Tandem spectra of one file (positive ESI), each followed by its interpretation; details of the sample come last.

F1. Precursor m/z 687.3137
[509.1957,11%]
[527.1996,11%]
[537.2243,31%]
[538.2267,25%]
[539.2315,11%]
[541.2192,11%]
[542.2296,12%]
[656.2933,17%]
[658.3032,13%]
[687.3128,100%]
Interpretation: Tentative composition C39H44N4NaO6+. This ion alone may not settle the call. (p = 0.69). tR 9.8 min.
Peak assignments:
- 527.1996 C28H30N3NaO6+•
- 538.2267 C30H33N3NaO5+
- 541.2192 C32H30N4NaO3+
- 656.2933 C38H41N4NaO5+•
- 687.3128 C39H44N4NaO6+ precursor

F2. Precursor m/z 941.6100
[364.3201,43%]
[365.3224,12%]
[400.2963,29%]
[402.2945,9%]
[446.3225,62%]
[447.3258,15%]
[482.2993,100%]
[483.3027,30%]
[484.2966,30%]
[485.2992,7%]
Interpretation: Ion C50H92Cl2N2NaO8+, likely [2M+Na]+ of C25H46ClNO4; structure open. This ion alone may not settle the call. (p = 0.73). tR 8.5 min.
Peak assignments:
- 364.3201 C23H42NO2+
- 402.2945 C23H41NNaO3+
- 446.3225 C25H45NNaO4+

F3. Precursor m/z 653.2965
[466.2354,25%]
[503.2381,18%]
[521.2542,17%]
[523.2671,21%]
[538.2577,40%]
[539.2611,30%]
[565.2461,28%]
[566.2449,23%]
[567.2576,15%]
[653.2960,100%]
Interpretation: Ion C37H41N4O7+, likely [M+H]+ of C37H40N4O7; structure open. (p = 0.74). tR 8.3 min.
Peak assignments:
- 466.2354 C31H32NO3+
- 503.2381 C29H33N3O5+•
- 521.2542 C32H33N4O3+
- 538.2577 C34H36NO5+
- 565.2461 C35H35NO6+•
- 567.2576 C33H35N4O5+ (C4H6O2 lost)
- 653.2960 C37H41N4O7+ precursor

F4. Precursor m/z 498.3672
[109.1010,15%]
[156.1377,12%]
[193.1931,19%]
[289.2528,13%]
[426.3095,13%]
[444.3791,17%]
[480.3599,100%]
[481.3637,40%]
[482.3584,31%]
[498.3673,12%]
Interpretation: By mass alone: 109.1010 C8H13+. No formula scored well. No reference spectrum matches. tR 8.4 min.

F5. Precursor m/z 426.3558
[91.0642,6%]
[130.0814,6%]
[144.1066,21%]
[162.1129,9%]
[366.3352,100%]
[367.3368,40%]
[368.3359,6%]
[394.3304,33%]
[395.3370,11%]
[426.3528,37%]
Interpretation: Mass differences fit CH4O to 394.3304, C2H4O2 to 366.3352. No formula scored well. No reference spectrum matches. tR 9.2 min.

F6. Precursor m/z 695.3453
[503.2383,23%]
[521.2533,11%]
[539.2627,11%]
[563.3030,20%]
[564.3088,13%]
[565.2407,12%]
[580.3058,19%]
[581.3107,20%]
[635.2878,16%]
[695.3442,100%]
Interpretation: Mass differences fit C5H8O4 to 563.3030. No formula scored well. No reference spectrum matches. tR 9.7 min.

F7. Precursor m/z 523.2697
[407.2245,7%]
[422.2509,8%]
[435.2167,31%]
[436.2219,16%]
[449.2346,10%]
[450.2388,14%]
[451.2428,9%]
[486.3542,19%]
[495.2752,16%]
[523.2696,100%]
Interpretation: The ion is C32H35N4O3+. This scan alone may not settle the call. tR 8.2 min.

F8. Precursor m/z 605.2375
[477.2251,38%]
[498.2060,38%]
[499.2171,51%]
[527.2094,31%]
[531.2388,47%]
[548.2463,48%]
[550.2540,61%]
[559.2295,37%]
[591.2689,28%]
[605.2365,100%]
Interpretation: Mass differences fit CH2O2 to 559.2295, C2H2O3 to 531.2388. No formula scored well. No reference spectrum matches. tR 7.7 min.

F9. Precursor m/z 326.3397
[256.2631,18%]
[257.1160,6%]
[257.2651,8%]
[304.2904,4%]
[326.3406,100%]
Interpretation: [M+H]+ of C21H43NO; probably amylamine-C16:0, CCCCCCCCCCCCCCCC(=O)NCCCCC or a near isomer. tR 9.1 min.

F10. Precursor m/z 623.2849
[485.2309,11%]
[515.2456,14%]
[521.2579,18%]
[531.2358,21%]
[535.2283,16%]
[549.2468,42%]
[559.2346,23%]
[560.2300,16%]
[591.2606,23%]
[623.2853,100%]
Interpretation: Tentative composition C36H39N4O6+. This scan alone may not settle the call. (p = 0.79). tR 8.1 min.
Peak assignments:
- 515.2456 C35H33NO3+•
- 531.2358 C33H31N4O3+ (C3H8O3 lost)
- 549.2468 C33H33N4O4+ (C3H6O2 lost)
- 559.2346 C34H31N4O4+ (C2H8O2 lost)
- 560.2300 C35H32N2O5+•
- 591.2606 C35H35N4O5+ (CH4O lost)
- 623.2853 C36H39N4O6+ precursor
Chance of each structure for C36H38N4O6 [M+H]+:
- COC(=O)CCC1=C(C)C2=NC1=CC1=NC(=CC3=NC(=Cc4[nH]c(c(=C(C)O)c4C)=C2)C(C(C)=O)=C3C)C(C)=C1CCC(=O)OC: 0.03
- COC(=O)CCC1=C(C)c2cc3nc(cc4[nH]c(cc5[nH]c(cc1n2)c(CCC(=O)OC)c5C)c(CC=O)c4C)C(CC=O)=C3C: 0.03
- COC(=O)CCc1c(C)c2cc3nc(cc4nc(cc5[nH]c(cc1[nH]2)c(CCC(=O)OC)c5C)C(CC=O)=C4C)C(CC=O)=C3C: 0.03
- COC(=O)CCC1=C(C)c2cc3[nH]c(cc4[nH]c(cc5nc(cc1n2)C(CCC(=O)OC)=C5C)c(C1CO1)c4C)c(C1CO1)c3C: 0.03
- other: 0.88

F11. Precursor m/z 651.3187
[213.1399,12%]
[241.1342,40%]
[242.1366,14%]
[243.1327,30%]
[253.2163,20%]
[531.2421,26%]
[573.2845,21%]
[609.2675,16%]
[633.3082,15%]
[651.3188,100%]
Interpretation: Mass differences fit H2O to 633.3082. No formula scored well. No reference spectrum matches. tR 9.7 min.

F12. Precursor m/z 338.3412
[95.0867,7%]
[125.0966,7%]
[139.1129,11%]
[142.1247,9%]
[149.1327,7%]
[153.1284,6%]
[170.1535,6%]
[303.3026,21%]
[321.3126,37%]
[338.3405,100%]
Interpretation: A weak lead: FA 22:1 amide, C22H43NO, [M+H]+. This scan alone may not settle the call. (p = 0.53). tR 9.4 min.
Peak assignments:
- 125.0966 C8H13O+
- 149.1327 C11H17+
- 170.1535 C10H20NO+
- 303.3026 C22H39+ (H2O + NH3 lost)
- 321.3126 C22H41O+ (NH3 lost)
- 338.3405 C22H44NO+ precursor

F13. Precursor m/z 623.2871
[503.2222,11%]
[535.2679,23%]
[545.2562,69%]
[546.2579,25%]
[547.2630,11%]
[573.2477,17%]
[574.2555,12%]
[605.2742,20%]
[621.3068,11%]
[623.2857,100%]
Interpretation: Ion C36H39N4O6+, likely [M+H]+ of C36H38N4O6; structure open. Class: Tetrapyrroles and derivatives. This scan alone may not settle the call. (p = 0.89). tR 8.7 min.
Peak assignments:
- 535.2679 C33H35N4O3+ (C3H4O3 lost)
- 573.2477 C35H33N4O4+ (CH6O2 lost)
- 574.2555 C35H34N4O4+•
- 605.2742 C36H37N4O5+ (H2O lost)
- 623.2857 C36H39N4O6+ precursor

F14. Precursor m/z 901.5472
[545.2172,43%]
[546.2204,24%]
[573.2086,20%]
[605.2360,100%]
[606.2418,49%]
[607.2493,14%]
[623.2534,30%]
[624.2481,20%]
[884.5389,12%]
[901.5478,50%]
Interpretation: Ion C55H73N4O7+, likely [M+H]+ of C55H72N4O7; structure open. Class: Tetrapyrroles and derivatives. (p = 0.78). tR 8.5 min.
Peak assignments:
- 545.2172 C33H29N4O4+
- 546.2204 C30H32N3O7+
- 573.2086 C34H29N4O5+
- 605.2360 C35H33N4O6+
- 884.5389 C55H72N4O6+•
- 901.5478 C55H73N4O7+ precursor
Chance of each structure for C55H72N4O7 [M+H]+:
- C=Cc1c(C)c2cc3nc(c4c5[nH]c(cc6nc(cc1[nH]2)C(C=O)=C6CC)c(C)c5C(=O)C4(O)C(=O)OC)C(CCC(=O)OCC=C(C)CCCC(C)CCCC(C)CCCC(C)C)C3C: 0.31
- other: 0.69

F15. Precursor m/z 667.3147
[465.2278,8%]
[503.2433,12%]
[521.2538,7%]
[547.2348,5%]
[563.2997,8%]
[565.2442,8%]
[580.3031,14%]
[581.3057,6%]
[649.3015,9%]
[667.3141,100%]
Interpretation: Tentative composition C38H43N4O7+. (p = 0.67). tR 9.3 min.
Peak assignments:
- 521.2538 C32H33N4O3+
- 547.2348 C33H31N4O4+
- 565.2442 C33H33N4O5+
- 580.3031 C37H42NO5+ (CHN3O2 lost)
- 649.3015 C38H41N4O6+ (H2O lost)
- 667.3141 C38H43N4O7+ precursor
Chance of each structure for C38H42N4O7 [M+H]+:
- CCCOC(=O)CCC1C2=NC(=CC3=NC(=CC4=NC(=CC5=NC6=C2C(O)(C(=O)OC)OC(=O)C6=C5C)C(CC)=C4C)C(CC)=C3C)C1C (in silico): 0.10
- other: 0.90

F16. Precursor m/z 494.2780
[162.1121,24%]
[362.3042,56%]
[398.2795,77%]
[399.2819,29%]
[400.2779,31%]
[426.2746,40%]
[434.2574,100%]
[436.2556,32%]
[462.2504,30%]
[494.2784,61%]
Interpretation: Tentatively Columbamide F, COCC(COC(C)=O)N(C)C(=O)CCC=CCCCCC(Cl)CCCCCCCCCl or a related isomer (C25H45Cl2NO4, [M+H]+). Class: Fatty Acyls. (p = 0.52). tR 8.0 min.
Peak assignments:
- 162.1121 C7H16NO3+
- 362.3042 C23H40NO2+
- 398.2795 C23H41ClNO2+ (C2H5ClO2 lost)
- 426.2746 C24H41ClNO3+ (CH5ClO lost)
- 434.2574 C23H42Cl2NO2+ (C2H4O2 lost)
- 462.2504 C24H42Cl2NO3+ (CH4O lost)
- 494.2784 C25H46Cl2NO4+ precursor
Chance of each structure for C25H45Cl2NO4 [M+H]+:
- Columbamide F, COCC(COC(C)=O)N(C)C(=O)CCC=CCCCCC(Cl)CCCCCCCCCl: 0.40
- other: 0.60

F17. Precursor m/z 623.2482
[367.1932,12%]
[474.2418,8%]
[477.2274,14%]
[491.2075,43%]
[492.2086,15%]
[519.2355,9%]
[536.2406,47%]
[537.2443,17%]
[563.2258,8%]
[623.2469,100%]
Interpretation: Tentative composition C35H35N4O7+. (p = 0.54). tR 7.6 min.
Peak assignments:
- 367.1932 C26H25NO+•
- 474.2418 C33H32NO2+
- 491.2075 C30H27N4O3+
- 536.2406 C34H34NO5+ (CHN3O2 lost)
- 563.2258 C33H31N4O5+ (C2H4O2 lost)
- 623.2469 C35H35N4O7+ precursor
Chance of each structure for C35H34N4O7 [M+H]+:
- C=CC1=C(C)C2=NC1=CC1=NC(=CC3=NC4=C(C5=NC(=C2)C(C)C5CCC(=O)O)C(O)(C(=O)OC)OC(=O)C4=C3C)C(CC)=C1C (in silico): 0.12
- other: 0.88

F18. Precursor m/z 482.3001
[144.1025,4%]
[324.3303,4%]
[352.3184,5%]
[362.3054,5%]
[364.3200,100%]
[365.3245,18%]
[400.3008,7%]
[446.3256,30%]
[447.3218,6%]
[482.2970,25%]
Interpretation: Ion C25H46ClNNaO4+, likely [M+Na]+ of C25H46ClNO4; structure open. (p = 0.77). tR 8.5 min.
Peak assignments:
- 362.3054 C23H40NO2+
- 364.3200 C23H42NO2+
- 482.2970 C25H46ClNNaO4+ precursor
Chance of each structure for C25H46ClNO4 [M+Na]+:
- CCCCCCCCC(Cl)CCCCC=CCCC(=O)N(C)C(COC)COC(C)=O (in silico): 0.16
- CCCCCCC(Cl)CCCCCCC=CCCC(=O)N(C)C(COC)COC(C)=O (in silico): 0.03
- other: 0.81

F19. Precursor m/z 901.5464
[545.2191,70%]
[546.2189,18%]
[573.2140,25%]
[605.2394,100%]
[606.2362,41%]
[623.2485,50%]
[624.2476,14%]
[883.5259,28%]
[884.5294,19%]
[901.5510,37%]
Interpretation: Ion C55H73N4O7+, likely [M+H]+ of C55H72N4O7; structure open. Class: Tetrapyrroles and derivatives. (p = 0.78). tR 9.0 min.
Peak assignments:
- 545.2191 C33H29N4O4+
- 546.2189 C30H32N3O7+
- 573.2140 C34H29N4O5+
- 605.2394 C35H33N4O6+
- 606.2362 C36H34N2O7+•
- 623.2485 C35H35N4O7+
- 901.5510 C55H73N4O7+ precursor
Chance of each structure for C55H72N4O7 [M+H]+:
- C=Cc1c(C)c2cc3nc(c4c5[nH]c(cc6nc(cc1[nH]2)C(C=O)=C6CC)c(C)c5C(=O)C4(O)C(=O)OC)C(CCC(=O)OCC=C(C)CCCC(C)CCCC(C)CCCC(C)C)C3C: 0.31
- other: 0.69

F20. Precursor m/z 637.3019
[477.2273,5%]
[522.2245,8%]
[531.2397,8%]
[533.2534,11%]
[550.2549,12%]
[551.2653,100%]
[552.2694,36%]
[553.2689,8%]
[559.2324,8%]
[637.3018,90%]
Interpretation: Tentative formulas, best first: C37H41N4O6+, score 0.10. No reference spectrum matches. tR 8.1 min.

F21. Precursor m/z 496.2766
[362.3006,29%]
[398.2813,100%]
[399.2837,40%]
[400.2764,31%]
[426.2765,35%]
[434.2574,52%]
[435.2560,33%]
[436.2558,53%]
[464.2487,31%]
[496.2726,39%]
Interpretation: Mass differences fit CH4O to 464.2487, C2H4O2 to 436.2558. No formula scored well. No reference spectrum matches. tR 8.1 min.

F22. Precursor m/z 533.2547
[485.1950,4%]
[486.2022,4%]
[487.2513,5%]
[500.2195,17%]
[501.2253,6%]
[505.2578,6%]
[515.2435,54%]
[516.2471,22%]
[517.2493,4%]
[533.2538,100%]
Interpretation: Tentative composition C33H33N4O3+. (p = 0.60). tR 8.2 min.
Peak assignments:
- 485.1950 C31H25N4O2+ (C2H8O lost)
- 500.2195 C32H28N4O2+•
- 505.2578 C32H33N4O2+ (CO lost)
- 515.2435 C33H31N4O2+ (H2O lost)
- 533.2538 C33H33N4O3+ precursor

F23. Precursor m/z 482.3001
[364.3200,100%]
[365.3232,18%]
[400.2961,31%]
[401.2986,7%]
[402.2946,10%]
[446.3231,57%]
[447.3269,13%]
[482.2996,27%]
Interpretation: Ion C25H46ClNNaO4+, likely [M+Na]+ of C25H46ClNO4; structure open. (p = 0.78). tR 8.6 min.
Peak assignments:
- 364.3200 C23H42NO2+
- 402.2946 C23H41NNaO3+ (C2H5ClO lost)
- 446.3231 C25H45NNaO4+ (HCl lost)
- 482.2996 C25H46ClNNaO4+ precursor
Chance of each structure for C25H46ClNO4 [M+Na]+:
- CCCCCCCCC(Cl)CCCCC=CCCC(=O)N(C)C(COC)COC(C)=O (in silico): 0.16
- CCCCCCC(Cl)CCCCCCC=CCCC(=O)N(C)C(COC)COC(C)=O (in silico): 0.03
- other: 0.81

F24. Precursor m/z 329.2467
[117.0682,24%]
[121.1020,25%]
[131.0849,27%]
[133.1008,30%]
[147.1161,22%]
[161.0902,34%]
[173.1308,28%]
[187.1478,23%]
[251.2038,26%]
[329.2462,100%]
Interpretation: The ion is C22H33O2+. tR 7.6 min.

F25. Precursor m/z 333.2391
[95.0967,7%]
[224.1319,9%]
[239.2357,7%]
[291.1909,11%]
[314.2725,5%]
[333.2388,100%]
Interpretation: Likely S-Methoprene, COC(C)(C)CCCC(C)CC=CC(C)=CC(=O)OC(C)C (C19H34O3, [M+Na]+). tR 7.5 min.

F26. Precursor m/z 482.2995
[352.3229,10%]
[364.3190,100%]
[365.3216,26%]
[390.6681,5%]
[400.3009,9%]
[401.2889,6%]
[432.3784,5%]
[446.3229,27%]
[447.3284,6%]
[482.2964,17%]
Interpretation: Ion C25H46ClNNaO4+, likely [M+Na]+ of C25H46ClNO4; structure open. (p = 0.76). tR 8.5 min.
Peak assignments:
- 446.3229 C25H45NNaO4+ (HCl lost)
- 482.2964 C25H46ClNNaO4+ precursor
Chance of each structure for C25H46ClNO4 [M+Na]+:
- CCCCCCCCC(Cl)CCCCC=CCCC(=O)N(C)C(COC)COC(C)=O (in silico): 0.16
- CCCCCCC(Cl)CCCCCCC=CCCC(=O)N(C)C(COC)COC(C)=O (in silico): 0.03
- other: 0.81

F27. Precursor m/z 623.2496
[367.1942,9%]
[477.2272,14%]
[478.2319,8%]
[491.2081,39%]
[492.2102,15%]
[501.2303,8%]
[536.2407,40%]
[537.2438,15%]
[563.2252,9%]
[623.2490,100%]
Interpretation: Tentative composition C35H35N4O7+. (p = 0.54). tR 7.6 min.
Peak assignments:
- 491.2081 C30H27N4O3+
- 536.2407 C34H34NO5+ (CHN3O2 lost)
- 563.2252 C33H31N4O5+ (C2H4O2 lost)
- 623.2490 C35H35N4O7+ precursor
Chance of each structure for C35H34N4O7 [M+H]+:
- C=CC1=C(C)C2=NC1=CC1=NC(=CC3=NC4=C(C5=NC(=C2)C(C)C5CCC(=O)O)C(O)(C(=O)OC)OC(=O)C4=C3C)C(CC)=C1C (in silico): 0.12
- other: 0.88

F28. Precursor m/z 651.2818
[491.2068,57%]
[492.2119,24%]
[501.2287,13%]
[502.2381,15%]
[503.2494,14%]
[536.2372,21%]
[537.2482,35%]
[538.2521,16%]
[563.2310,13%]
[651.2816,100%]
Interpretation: No formula scored well. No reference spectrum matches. tR 8.1 min.

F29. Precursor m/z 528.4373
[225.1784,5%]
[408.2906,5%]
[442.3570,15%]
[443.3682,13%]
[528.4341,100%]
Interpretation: Tentative composition C32H59NNaO3+. This ion alone may not settle the call. tR 10.0 min.

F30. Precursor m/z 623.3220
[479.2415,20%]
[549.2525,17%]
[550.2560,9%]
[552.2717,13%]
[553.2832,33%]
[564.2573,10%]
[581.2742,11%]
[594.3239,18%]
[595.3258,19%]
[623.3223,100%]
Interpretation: Tentative composition C37H43N4O5+. Class: Tetrapyrroles and derivatives. (p = 0.60). tR 9.4 min.
Peak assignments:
- 479.2415 C30H31N4O2+
- 550.2560 C35H36NO5+ (C2H7N3 lost)
- 552.2717 C35H38NO5+ (C2H5N3 lost)
- 553.2832 C35H39NO5+•
- 564.2573 C35H36N2O5+•
- 581.2742 C34H37N4O5+ (C3H6 lost)
- 595.3258 C36H43N4O4+ (CO lost)
- 623.3223 C37H43N4O5+ precursor
Chance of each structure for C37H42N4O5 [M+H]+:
- CCc1c2c3[nH]c1cc1nc(cc4[nH]c(c(C)c5nc(c3C=C2O)C(CCC(=O)O)C5C)c(C)c4C(C)O)C(C=O)=C1CC(C)C: 0.04
- CCc1c2c3[nH]c1cc1nc(cc4nc(c(C)c5[nH]c(c3C=C2O)C(CCC(=O)O)C5C)C(C)=C4C(C)O)C(C=O)=C1CC(C)C: 0.04
- C=Cc1c2[nH]c(c1C)C=C1NC(=C3c4[nH]c(c(C)c4C(=O)C3C(=O)OC)C=c3[nH]c(c(C)c3CC)=C2)C(CCC(=O)OCC)C1C: 0.04
- other: 0.88

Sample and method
Species: Alcyonacea (coral)
Instrument: maXis 4G
Preparation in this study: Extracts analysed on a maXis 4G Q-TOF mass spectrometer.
Run details: material: coral extract; method: maXis 4G, LC-MS/MS
Dataset: SIO coral
